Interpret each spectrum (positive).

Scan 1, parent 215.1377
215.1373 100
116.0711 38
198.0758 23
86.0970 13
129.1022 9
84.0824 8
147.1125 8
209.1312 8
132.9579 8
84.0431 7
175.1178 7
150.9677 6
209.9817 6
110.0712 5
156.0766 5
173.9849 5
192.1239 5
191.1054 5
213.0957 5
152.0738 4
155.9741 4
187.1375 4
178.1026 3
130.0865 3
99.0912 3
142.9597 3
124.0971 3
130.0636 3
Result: The ion is C10H19N2O3+. A better scan would help confirm this. Eluted at 96 s.

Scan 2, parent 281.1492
281.1495 100 precursor
136.0749 44 C8H10NO+
235.1427 10 C13H19N2O2+ (loss of CH2O2)
86.0967 10 C5H12N+
84.0825 9
182.0805 7 C9H12NO3+ (loss of C5H9NO)
150.0771 7
137.0781 6
129.1021 5 C6H13N2O+
119.0498 5 C8H7O+
236.1491 4
175.1164 4
110.0697 3
134.0631 3
165.0550 3 C9H9O3+
279.1703 3
157.1330 2 C8H17N2O+
133.0628 2
121.0645 2 C8H9O+
120.0793 2
213.1202 2
137.0496 2
152.0692 2
187.1019 2
100.0767 2
84.0431 2
126.0543 2 C6H8NO2+
183.1099 2
Result: Likely Tyrosyl-Valine, CC(C)C(NC(=O)C(N)Cc1ccc(O)cc1)C(=O)O or a close isomer (C14H20N2O4, [M+H]+). Class: Carboxylic acids and derivatives. Eluted at 102 s.
Chance of each structure for C14H20N2O4 [M+H]+: Tyrosyl-Valine, CC(C)C(NC(=O)C(N)Cc1ccc(O)cc1)C(=O)O (79%); not listed (21%)

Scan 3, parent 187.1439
86.0970 100 C5H12N+
187.1438 69 precursor
147.1115 44 C6H15N2O2+ (loss of C3H4)
130.0854 31 C6H12NO2+ (loss of C3H7N)
129.1022 17 C6H13N2O+ (loss of C3H6O)
84.0815 15 C5H10N+
87.1010 6
Result: C9H19N2O2+; most likely C9H18N2O2 as [M+H]+. No structure assigned. Eluted at 103 s.

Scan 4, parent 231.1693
231.1695 100 precursor
86.0970 89 C5H12N+
185.1644 5 C10H21N2O+ (loss of CH2O2)
87.1005 5
Result: Tentatively H-Ile-Val-OH, CCC(C)C(N)C(=O)NC(C(=O)O)C(C)C or a related isomer (C11H22N2O3, [M+H]+). Class: Carboxylic acids and derivatives. Eluted at 106 s.
Chance of each structure for C11H22N2O3 [M+H]+: H-Ile-Val-OH, CCC(C)C(N)C(=O)NC(C(=O)O)C(C)C (51%); Leucylvaline, CC(C)CC(N)C(=O)NC(C(=O)O)C(C)C (6%); not listed (43%)

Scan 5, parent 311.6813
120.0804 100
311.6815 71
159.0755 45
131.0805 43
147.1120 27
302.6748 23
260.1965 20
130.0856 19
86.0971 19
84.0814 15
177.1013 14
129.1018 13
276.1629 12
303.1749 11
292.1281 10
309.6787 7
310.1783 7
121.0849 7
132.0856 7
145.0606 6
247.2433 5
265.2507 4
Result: Fragments with one fitting formula: 86.0971 C5H12N+, 84.0814 C5H10N+. Often a marker: 86.0971 (leucine or isoleucine immonium), 84.0814 (lysine or pipecolate immonium); isomers are possible. Formula: undetermined. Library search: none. Eluted at 133 s.

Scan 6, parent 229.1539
229.1539 100 precursor
116.0703 57 C5H10NO2+
86.0972 25 C5H12N+
Result: Tentatively H-Ile-Pro-OH, CCC(C)C(N)C(=O)N1CCCC1C(=O)O or a related isomer (C11H20N2O3, [M+H]+). Class: Carboxylic acids and derivatives. Eluted at 115 s.
Chance of each structure for C11H20N2O3 [M+H]+: H-Ile-Pro-OH, CCC(C)C(N)C(=O)N1CCCC1C(=O)O (18%); Leucylproline, CC(C)CC(N)C(=O)N1CCCC1C(=O)O (14%); not listed (68%)

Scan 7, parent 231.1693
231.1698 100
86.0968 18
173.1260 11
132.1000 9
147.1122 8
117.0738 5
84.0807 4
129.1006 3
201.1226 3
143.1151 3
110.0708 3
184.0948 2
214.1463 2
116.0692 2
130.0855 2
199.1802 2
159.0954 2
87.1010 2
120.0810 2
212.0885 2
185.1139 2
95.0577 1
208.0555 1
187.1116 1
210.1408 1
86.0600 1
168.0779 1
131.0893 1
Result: C11H23N2O3+; most likely C11H22N2O3 as [M+H]+. No structure assigned. Eluted at 118 s.

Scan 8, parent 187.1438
86.0970 100 C5H12N+
187.1434 75 precursor
147.1123 51 C6H15N2O2+ (loss of C3H4)
130.0860 26 C6H12NO2+ (loss of C3H7N)
84.0821 18
129.1033 17
87.0983 7
Result: The ion is C9H19N2O2+. A better scan would help confirm this. Eluted at 100 s.

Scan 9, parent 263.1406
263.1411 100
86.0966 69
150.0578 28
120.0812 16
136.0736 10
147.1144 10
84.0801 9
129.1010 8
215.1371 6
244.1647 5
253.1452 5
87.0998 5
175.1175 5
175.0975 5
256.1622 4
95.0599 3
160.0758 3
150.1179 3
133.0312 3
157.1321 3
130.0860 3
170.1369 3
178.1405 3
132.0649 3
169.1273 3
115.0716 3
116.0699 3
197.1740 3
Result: Tentative composition C11H21N2O5+. The selected precursor is its M+2 isotope peak. Eluted at 118 s.

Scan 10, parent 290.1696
86.0975 100
143.1180 76 C7H15N2O+
171.1127 55 C8H15N2O2+
173.1254 52
290.1737 46 precursor
272.1595 34 C12H22N3O4+ (loss of H2O)
120.0656 24 C4H10NO3+
84.0813 24 C5H10N+
288.1981 21
147.1110 20
129.1027 19 C6H13N2O+
175.1153 19
156.0773 18 C6H10N3O2+
201.1239 17 C9H17N2O3+ (loss of C3H7NO2)
159.0908 17 C10H11N2+
136.0750 15 C8H10NO+
213.1594 15 C11H21N2O2+ (loss of CH3NO3)
84.0440 14 C4H6NO+
215.1364 13
102.0576 13
116.0720 13
130.0849 13
201.0855 12 C8H13N2O4+ (loss of C4H11NO)
275.1013 12
174.1338 10
170.0578 10
273.1542 10
189.1227 9 C8H17N2O3+
Result: C12H24N3O5+; most likely C12H23N3O5 as [M+H]+. No structure assigned. Eluted at 101 s.
Chance of each structure for C12H23N3O5 [M+H]+: Gly-Ile-Thr, CCC(C)C(NC(=O)CN)C(=O)NC(C(=O)O)C(C)O (33%); Gly-Leu-Thr, CC(C)CC(NC(=O)CN)C(=O)NC(C(=O)O)C(C)O (9%); Leu-Gly-Thr, CC(C)CC(N)C(=O)NCC(=O)NC(C(=O)O)C(C)O (8%); Ala-Val-Thr, CC(N)C(=O)NC(C(=O)NC(C(=O)O)C(C)O)C(C)C (4%); not listed (46%)

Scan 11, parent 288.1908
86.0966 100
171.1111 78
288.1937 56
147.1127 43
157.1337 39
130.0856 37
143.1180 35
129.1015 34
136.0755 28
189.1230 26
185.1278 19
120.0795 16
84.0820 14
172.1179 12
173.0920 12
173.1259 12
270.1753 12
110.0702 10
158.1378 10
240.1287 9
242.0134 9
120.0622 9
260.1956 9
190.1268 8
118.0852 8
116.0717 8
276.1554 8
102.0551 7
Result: Fragments with one fitting formula: 157.1337 C8H17N2O+, 143.1180 C7H15N2O+, 118.0852 C5H12NO2+, 102.0551 C4H8NO2+, 86.0966 C5H12N+. Often a marker: 86.0966 (leucine or isoleucine immonium); isomers are possible. Formula: undetermined. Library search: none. Eluted at 116 s.

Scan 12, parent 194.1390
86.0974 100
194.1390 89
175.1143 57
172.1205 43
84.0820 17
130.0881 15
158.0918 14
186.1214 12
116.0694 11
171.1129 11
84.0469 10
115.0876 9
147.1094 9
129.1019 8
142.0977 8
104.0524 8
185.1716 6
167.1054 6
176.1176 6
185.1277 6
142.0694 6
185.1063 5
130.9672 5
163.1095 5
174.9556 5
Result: Fragments with one fitting formula: 86.0974 C5H12N+. Often a marker: 86.0974 (leucine or isoleucine immonium); isomers are possible. Formula: undetermined. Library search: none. Eluted at 95 s.

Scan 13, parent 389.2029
389.2032 100 precursor
86.0976 99
132.1007 73
387.2135 64
371.1919 64 C16H27N4O6+ (loss of H2O)
219.1323 52 C9H19N2O4+
258.1060 50
243.1342 48 C11H19N2O4+
203.1030 48 C8H15N2O4+
129.0666 35 C5H9N2O2+
372.1785 34 C16H26N3O7+ (loss of NH3)
129.1010 33 C6H13N2O+
143.1180 33 C7H15N2O+
212.1022 33 C9H14N3O3+
84.0446 32 C4H6NO+
189.1260 32
173.1259 30
116.0708 28 C5H10NO2+
213.0870 28 C9H13N2O4+
371.2290 28
159.0742 28
167.0807 27 C8H11N2O2+
157.1335 27 C8H17N2O+
173.0932 27
101.0711 26 C4H9N2O+
197.1284 25 C10H17N2O2+
272.1646 24 C15H20N4O+•
187.0714 24 C7H11N2O4+
Result: Tentative composition C16H29N4O7+. Eluted at 113 s.
Chance of each structure for C16H28N4O7 [M+H]+: CCC(C)C(NC(=O)C(CCC(=O)O)NC(=O)C(C)NC(=O)CN)C(=O)O (in silico) (5%); CCC(C)C(NC(=O)C(CCC(=O)O)NC(=O)CNC(=O)C(C)N)C(=O)O (in silico) (5%); not listed (90%)

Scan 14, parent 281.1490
136.0636 100 C7H8N2O+•
281.1484 49 precursor
86.0977 39
123.0800 37 C8H11O+
147.1128 30 C6H15N2O2+
129.1012 27 C6H13N2O+
175.1194 22
187.1064 20 C8H15N2O3+ (loss of C6H6O)
130.0838 19
84.0812 15 C5H10N+
110.0706 14
122.0704 14
183.1151 13
120.0832 13
188.1112 12
84.0459 11
201.1237 11 C9H17N2O3+ (loss of C5H4O)
263.0967 10
197.1298 9
87.0546 8 C3H7N2O+
235.1384 8
218.1499 8
171.1130 8 C8H15N2O2+
159.0866 8
171.0758 7 C7H11N2O3+
185.1618 7
226.1525 7
187.0689 7
Result: Likely Tyrosyl-Valine, CC(C)C(NC(=O)C(N)Cc1ccc(O)cc1)C(=O)O or a close isomer (C14H20N2O4, [M+H]+). Class: Carboxylic acids and derivatives. A better scan would help confirm this. Eluted at 105 s.
Chance of each structure for C14H20N2O4 [M+H]+: Tyrosyl-Valine, CC(C)C(NC(=O)C(N)Cc1ccc(O)cc1)C(=O)O (39%); CCCC(NC(=O)C(N)Cc1ccc(O)cc1)C(=O)O (in silico) (4%); not listed (57%)

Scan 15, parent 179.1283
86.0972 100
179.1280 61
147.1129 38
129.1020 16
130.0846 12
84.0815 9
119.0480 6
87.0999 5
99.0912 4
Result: Fragments with one fitting formula: 86.0972 C5H12N+, 84.0815 C5H10N+. Often a marker: 86.0972 (leucine or isoleucine immonium); isomers are possible. Formula: undetermined. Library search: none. Eluted at 95 s.

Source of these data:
Species: Mus musculus
MS platform: maXis
Preparation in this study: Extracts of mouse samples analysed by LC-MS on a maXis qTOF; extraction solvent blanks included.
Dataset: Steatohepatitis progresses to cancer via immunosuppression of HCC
Keywords: HCC, NAFLD, NASH
